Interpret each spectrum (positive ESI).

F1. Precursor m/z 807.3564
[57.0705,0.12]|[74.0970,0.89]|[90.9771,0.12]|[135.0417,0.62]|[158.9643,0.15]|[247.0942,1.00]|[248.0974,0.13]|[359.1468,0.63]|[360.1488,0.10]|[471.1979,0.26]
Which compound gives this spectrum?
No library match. No formula scored well. Small ions: 74.0970 C4H12N+. RT = 10.2 min

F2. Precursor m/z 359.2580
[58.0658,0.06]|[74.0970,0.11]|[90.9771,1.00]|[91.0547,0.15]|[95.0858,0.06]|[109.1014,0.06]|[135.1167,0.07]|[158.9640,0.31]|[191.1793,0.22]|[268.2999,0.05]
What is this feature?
Tentative composition C23H35O3+. Much of the strong signal is not assigned to this ion. RT = 10.2 min

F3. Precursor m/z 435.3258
[74.0970,0.88]|[89.0601,1.00]|[95.0859,0.28] [C7H11+]|[107.0858,0.22] [C8H11+]|[109.1014,0.27] [C8H13+]|[133.0859,0.37]|[133.1010,0.82] [C10H13+]|[147.1166,0.24] [C11H15+]|[159.1169,0.23] [C12H15+]|[239.1489,0.23]
What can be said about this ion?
Composition C30H43O2+; not identified further. This scan alone may not settle the call. RT = 10.2 min

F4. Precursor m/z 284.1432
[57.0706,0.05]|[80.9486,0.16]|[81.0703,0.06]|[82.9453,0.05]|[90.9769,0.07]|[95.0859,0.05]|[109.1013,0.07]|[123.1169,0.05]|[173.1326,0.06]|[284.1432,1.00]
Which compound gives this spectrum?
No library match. No formula scored well. Small ions: 173.1326 C13H17+, 123.1169 C9H15+, 109.1013 C8H13+, 95.0859 C7H11+, 81.0703 C6H9+. RT = 10.3 min

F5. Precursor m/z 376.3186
[57.0705,0.08] [C4H9+]|[69.0704,0.04] [C5H9+]|[73.0289,0.08] [C3H5O2+]|[74.0971,0.17] [C4H12N+]|[89.0602,0.25]|[90.9770,0.16]|[106.9507,0.07]|[133.0861,0.07]|[184.8891,0.06]|[376.3183,1.00] [C22H43NNaO2+ precursor]
What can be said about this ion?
Tentative composition C22H43NNaO2+. This ion alone may not settle the call. RT = 10.3 min

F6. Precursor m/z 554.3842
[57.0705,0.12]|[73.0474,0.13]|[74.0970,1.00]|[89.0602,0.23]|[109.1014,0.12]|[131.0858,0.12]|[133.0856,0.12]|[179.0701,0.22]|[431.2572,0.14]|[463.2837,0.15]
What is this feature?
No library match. No formula scored well. Small ions: 133.0856 C6H13O3+, 131.0858 C10H11+, 109.1014 C8H13+, 89.0602 C4H9O2+, 74.0970 C4H12N+. Commonly read as 89.0602 (polyethylene glycol unit), though other structures fit. RT = 10.3 min

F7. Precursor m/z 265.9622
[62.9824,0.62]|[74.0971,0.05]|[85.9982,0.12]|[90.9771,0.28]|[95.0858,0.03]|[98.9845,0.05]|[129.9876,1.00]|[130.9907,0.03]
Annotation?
Reads as inorganic or metal-containing ion. RT = 10.3 min

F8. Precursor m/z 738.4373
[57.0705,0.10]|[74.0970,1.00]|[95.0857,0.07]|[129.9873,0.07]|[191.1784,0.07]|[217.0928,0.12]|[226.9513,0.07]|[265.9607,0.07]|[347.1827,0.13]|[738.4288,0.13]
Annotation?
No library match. No formula scored well. Small ions: 95.0857 C7H11+, 74.0970 C4H12N+. RT = 10.3 min

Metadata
Source given for the study: environmental samples
Acquired on: Q Exactive HF
Preparation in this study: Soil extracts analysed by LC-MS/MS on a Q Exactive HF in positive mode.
Setting: forest
Material: forest soil
Method: positive mode LC-MS/MS, Q Exactive HF
Dataset: Tuebingen Forest Soil Meta-Metabolome
Repository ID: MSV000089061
